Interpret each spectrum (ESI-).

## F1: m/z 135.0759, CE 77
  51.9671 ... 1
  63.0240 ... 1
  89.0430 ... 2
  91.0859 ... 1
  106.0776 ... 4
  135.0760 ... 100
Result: Losses from the precursor: CO2 to 91.0859. Elutes at 75 s.

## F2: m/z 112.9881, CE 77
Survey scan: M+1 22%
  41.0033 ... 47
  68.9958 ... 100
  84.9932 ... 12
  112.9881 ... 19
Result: Losses from the precursor: CO to 84.9932. By mass alone: 41.0033 C2HO-. Elutes at 75 s.

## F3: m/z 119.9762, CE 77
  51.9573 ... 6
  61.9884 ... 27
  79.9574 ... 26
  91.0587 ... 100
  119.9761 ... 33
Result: Tentative composition C2H2NO3S-. The spectrum may be mixed. Elutes at 75 s.

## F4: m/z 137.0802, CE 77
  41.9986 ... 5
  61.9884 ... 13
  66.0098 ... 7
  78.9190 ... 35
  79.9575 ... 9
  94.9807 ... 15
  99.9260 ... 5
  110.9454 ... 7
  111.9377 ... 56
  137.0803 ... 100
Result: No annotation. Elutes at 75 s.

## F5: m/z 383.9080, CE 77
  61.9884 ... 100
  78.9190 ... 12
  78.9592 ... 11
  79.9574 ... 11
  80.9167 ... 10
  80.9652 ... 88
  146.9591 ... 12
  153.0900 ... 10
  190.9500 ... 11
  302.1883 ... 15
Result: Likely inorganic or metal-containing ion. Elutes at 75 s.

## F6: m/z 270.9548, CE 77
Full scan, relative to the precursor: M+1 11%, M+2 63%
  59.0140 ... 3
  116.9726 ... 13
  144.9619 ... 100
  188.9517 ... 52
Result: Likely inorganic or metal-containing ion. Elutes at 76 s.

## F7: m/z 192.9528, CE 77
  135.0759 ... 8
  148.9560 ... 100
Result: Likely inorganic or metal-containing ion. The spectrum may be mixed. Elutes at 76 s.

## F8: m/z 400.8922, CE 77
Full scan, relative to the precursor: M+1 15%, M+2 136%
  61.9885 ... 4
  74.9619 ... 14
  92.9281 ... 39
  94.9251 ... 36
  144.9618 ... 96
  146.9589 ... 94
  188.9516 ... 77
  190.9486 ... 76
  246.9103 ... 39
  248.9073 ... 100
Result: Likely inorganic or metal-containing ion. Elutes at 76 s.

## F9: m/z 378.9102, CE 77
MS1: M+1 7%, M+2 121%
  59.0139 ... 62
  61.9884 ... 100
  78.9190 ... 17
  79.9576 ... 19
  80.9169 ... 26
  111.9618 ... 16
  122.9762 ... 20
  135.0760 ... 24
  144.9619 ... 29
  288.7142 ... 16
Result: Ion formula C14H7Cl4O4-; adduct and structure open. Another ion of the same compound would help confirm this. Some main peaks are unassigned, so the spectrum may be mixed. Elutes at 76 s.

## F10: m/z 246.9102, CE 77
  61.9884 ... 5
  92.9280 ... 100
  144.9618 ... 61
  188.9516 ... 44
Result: Likely inorganic or metal-containing ion. Elutes at 77 s.

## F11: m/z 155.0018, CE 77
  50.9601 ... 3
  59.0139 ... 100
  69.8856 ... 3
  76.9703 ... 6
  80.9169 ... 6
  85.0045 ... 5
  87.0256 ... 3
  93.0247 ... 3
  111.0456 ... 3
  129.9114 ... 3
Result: Tentative composition C3H7O5S-. This scan alone may not settle the call. Elutes at 77 s.
Annotated peaks: 59.0139 = C2H3O2- (loss of CH4O3S) | 76.9703 = CHO2S- (loss of C2H6O3)

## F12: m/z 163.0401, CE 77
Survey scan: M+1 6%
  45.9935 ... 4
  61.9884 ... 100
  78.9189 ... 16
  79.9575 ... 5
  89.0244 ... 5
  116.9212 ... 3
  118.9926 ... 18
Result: Ion formula C9H7O3-; adduct and structure open. Some main peaks are unassigned, so the spectrum may be mixed. Elutes at 77 s.

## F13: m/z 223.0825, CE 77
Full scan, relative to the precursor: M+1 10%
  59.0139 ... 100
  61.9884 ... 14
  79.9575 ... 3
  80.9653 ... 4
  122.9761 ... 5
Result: Ion formula C8H15O7-; adduct and structure open. This scan alone may not settle the call. Elutes at 77 s.
Annotated peaks: 59.0139 = C2H3O2-

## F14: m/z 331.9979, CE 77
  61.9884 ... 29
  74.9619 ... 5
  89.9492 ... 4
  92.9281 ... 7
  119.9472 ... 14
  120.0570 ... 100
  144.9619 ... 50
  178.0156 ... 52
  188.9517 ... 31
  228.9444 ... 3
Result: Likely metal adduct ion. Elutes at 78 s.

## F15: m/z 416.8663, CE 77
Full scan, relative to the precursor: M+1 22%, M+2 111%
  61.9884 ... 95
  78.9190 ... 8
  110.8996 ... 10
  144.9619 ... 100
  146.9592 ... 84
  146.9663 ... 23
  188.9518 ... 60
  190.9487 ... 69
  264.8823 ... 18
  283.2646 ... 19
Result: Likely inorganic or metal-containing ion. Elutes at 78 s.

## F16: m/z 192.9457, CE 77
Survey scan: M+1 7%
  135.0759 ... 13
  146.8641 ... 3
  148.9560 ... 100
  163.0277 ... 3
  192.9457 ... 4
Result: Likely inorganic or metal-containing ion. Elutes at 78 s.

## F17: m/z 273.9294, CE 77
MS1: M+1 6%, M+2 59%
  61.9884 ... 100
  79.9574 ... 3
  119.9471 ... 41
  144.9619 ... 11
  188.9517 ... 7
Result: Likely inorganic or metal-containing ion. Elutes at 78 s.

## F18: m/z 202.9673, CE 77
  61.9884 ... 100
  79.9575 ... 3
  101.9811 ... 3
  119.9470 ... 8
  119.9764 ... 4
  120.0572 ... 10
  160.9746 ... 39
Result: Ion formula C8H5Cl2O2-; adduct and structure open. This scan alone may not settle the call. Some main peaks are unassigned, so the spectrum may be mixed. The spectrum may be mixed. Elutes at 78 s.

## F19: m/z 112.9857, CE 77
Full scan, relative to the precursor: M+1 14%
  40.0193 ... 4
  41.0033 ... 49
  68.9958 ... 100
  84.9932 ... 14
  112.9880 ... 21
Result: Losses from the precursor: CO2 to 68.9958. By mass alone: 41.0033 C2HO-. Elutes at 79 s.

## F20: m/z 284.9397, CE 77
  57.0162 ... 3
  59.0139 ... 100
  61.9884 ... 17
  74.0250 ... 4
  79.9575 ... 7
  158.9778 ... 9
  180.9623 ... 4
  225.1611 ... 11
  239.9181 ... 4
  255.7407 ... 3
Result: Likely inorganic or metal-containing ion. This scan alone may not settle the call. Elutes at 79 s.

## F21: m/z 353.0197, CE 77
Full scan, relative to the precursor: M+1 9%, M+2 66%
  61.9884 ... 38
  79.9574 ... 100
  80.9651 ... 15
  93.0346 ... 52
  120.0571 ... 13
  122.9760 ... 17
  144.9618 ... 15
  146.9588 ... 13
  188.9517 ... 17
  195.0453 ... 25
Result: By mass alone: 120.0571 C6H6N3-, 93.0346 C6H5O-. Possible markers: 93.0346 (phenolate). Tentative formulas, best first: C12H9N4O7S-, score 0.15. Elutes at 79 s.

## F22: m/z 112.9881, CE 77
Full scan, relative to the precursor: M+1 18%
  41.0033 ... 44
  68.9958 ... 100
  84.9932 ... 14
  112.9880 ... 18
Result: Losses from the precursor: CO to 84.9932. By mass alone: 41.0033 C2HO-. Elutes at 80 s.

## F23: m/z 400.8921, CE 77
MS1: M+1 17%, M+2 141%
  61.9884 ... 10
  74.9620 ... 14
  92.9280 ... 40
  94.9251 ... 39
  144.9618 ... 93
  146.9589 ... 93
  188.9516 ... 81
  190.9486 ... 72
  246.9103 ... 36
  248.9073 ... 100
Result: Likely inorganic or metal-containing ion. Elutes at 81 s.

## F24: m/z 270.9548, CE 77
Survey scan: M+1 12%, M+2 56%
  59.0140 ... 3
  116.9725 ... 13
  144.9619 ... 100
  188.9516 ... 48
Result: Likely inorganic or metal-containing ion. Elutes at 81 s.

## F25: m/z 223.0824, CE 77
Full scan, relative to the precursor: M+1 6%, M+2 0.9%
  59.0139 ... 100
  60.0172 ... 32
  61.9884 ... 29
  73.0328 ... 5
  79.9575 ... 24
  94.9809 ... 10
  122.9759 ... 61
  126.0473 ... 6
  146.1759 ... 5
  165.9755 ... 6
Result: Ion formula C8H15O7-; adduct and structure open. Some main peaks are unassigned, so the spectrum may be mixed. Elutes at 81 s.

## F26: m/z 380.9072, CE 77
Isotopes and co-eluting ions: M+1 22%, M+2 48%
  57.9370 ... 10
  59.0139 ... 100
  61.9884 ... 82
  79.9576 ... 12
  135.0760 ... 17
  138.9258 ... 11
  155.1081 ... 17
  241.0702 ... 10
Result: Reads as salt cluster ion (C2H2N2O12SF3Na2-). Elutes at 81 s.

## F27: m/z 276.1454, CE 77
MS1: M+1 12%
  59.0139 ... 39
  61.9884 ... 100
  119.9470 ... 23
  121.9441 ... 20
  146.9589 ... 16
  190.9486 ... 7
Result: By mass alone: 59.0139 C2H3O2-. Tentative formulas, best first: C12H22NO6-, score 0.76. Elutes at 82 s.

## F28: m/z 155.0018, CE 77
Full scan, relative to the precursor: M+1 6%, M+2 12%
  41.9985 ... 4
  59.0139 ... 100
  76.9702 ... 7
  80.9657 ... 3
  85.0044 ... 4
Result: Tentative composition C3H7O5S-. This scan alone may not settle the call. Elutes at 82 s.
Annotated peaks: 59.0139 = C2H3O2- (loss of CH4O3S) | 76.9702 = CHO2S- (loss of C2H6O3)

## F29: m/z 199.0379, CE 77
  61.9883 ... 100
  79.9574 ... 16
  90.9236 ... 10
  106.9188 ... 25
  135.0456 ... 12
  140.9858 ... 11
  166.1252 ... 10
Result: Likely inorganic or metal-containing ion. Elutes at 82 s.

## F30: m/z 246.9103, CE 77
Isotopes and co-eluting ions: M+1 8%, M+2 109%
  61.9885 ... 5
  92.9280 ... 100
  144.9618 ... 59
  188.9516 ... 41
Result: Likely inorganic or metal-containing ion. Elutes at 82 s.

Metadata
Organism or sample type: Mus musculus
Acquired on: Thermo orbitrap exploris 240
Sample: material: differentiated brown adipocytes; treatment: 13C-labelled BCAA (Leu, Ile, Val) tracer; time: 24 h; genotype: MBC knockout; Cell
Project: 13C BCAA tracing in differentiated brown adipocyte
